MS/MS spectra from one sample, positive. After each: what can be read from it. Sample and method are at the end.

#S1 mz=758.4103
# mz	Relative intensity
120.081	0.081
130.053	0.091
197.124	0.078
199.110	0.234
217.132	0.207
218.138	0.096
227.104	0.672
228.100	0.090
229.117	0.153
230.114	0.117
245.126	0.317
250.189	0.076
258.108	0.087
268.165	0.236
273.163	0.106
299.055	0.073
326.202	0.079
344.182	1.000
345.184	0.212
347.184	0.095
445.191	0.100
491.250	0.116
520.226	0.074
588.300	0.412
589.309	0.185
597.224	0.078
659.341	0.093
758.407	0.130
C37H56N7O10+; most likely C37H55N7O10 as [M+H]+. No structure assigned. Class: Carboxylic acids and derivatives. Observed at 225 s.
Peak assignments: m/z 758.407 C37H56N7O10+ (precursor); m/z 659.341 C32H47N6O9+ (loss of C5H9NO); m/z 589.309 C31H45N2O9+ (loss of C6H11N5O); m/z 520.226 C25H34N3O9+; m/z 326.202 C11H28N5O6+; m/z 268.165 C13H22N3O3+; m/z 217.132 C13H17N2O+; m/z 197.124 C5H17N4O4+; m/z 120.081 C8H10N+
Structure candidates for C37H55N7O10 [M+H]+, most likely first: CC(NC(=O)C(N)C(C)C)C(=O)N1CCCC1C(=O)NC(Cc1ccccc1)C(=O)N1CCCC1C(=O)NC(CCC(=O)O)C(=O)NC(C(=O)O)C(C)C (in silico), p=0.22; none of these, p=0.78

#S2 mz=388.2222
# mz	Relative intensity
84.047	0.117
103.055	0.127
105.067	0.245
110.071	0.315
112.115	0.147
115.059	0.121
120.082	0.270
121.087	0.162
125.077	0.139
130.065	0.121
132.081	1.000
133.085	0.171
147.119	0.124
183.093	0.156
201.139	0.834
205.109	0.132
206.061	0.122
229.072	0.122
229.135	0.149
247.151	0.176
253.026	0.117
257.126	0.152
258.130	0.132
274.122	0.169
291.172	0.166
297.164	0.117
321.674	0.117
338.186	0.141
Ranked ion formulas (unconfirmed): C21H30N3O4+, score 0.19. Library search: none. Observed at 225 s.

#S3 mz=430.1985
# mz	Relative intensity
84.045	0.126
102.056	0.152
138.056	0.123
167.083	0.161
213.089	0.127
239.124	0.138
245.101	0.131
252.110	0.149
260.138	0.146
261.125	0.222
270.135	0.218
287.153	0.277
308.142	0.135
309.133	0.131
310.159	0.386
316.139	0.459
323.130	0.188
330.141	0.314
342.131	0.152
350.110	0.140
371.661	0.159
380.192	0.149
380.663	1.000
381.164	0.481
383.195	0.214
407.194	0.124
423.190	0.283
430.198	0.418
By mass alone: 102.056 C4H8NO2+, 84.045 C4H6NO+. No confident formula. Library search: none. Observed at 227 s.

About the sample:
Source given for the study: environmental samples
MS platform: maXis
Preparation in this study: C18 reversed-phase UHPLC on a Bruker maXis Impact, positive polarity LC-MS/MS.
Setting: cave
Material: bacterial isolate
Dataset: Cave Bacteria Metabolic Profiling
Tags: Cave Bacteria
